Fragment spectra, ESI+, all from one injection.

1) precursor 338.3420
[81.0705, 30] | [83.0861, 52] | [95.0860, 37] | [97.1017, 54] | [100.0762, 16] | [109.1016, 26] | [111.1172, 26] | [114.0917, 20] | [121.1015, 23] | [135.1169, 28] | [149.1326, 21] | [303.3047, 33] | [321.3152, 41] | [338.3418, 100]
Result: Precursor loses NH3 to 321.3152, H2O + NH3 to 303.3047. Fragments: 303.3047 C22H39+, 97.1017 C7H13+, 95.0860 C7H11+, 83.0861 C6H11+. Likely formula C22H43NO ([M+H]+, ion C22H44NO+). Class: Fatty Acyls. Confidence 0.98. RT = 655 s

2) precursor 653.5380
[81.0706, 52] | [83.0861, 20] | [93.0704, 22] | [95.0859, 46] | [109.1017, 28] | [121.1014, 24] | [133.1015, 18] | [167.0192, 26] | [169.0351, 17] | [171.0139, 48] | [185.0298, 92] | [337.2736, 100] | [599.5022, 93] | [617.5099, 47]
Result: Tentative composition C39H73O7+. A better scan would help confirm this. Confidence 0.70. RT = 655 s

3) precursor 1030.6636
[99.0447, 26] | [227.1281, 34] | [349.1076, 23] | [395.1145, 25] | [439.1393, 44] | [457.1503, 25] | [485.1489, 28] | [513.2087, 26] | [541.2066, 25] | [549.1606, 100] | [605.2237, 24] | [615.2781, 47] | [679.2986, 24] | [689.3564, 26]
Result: No confident formula. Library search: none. RT = 656 s

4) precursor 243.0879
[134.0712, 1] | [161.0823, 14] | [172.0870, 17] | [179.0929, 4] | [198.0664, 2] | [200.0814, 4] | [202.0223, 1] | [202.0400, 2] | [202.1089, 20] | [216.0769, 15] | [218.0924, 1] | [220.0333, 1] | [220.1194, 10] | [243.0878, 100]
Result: Precursor loses HCN to 216.0769, HNCO to 200.0814, CH3NO to 198.0664. The ion is C12H11N4O2+. Class: Pteridines and derivatives. Confidence 1.00. RT = 662 s

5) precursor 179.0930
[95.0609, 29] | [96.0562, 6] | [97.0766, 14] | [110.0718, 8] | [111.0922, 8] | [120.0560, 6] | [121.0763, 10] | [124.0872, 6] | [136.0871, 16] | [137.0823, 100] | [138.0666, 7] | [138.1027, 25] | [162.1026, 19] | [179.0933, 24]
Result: Precursor loses C2H2O to 137.0823, HNCO to 136.0871. Likely formula C8H10N4O ([M+H]+, ion C8H11N4O+). Confidence 0.81. RT = 663 s

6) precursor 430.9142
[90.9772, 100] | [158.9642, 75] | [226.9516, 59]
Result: Reads as salt cluster ion (C6H6O12Na7+). Confidence 0.84. RT = 665 s

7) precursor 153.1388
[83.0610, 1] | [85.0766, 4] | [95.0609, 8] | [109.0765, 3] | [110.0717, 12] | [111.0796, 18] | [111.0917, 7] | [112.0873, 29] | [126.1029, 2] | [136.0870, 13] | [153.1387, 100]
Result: Precursor loses C3H6 to 111.0917, C5H8 to 85.0766. Tentative composition C9H17N2+. This spectrum alone may not be enough to confirm it. RT = 665 s

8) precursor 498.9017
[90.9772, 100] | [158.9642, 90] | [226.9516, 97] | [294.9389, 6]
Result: Reads as salt cluster ion (C7H3O10F6Na6+). Confidence 0.96. RT = 666 s

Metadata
Source: Mus musculus
Mass spectrometer: Q Exactive
Study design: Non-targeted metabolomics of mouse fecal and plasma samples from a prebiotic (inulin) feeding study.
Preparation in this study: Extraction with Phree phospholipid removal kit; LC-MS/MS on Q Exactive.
Treatment: inulin prebiotic
Material: plasma
Extract: Phree phospholipid removal kit
Project: Plasma and Fecal Samples
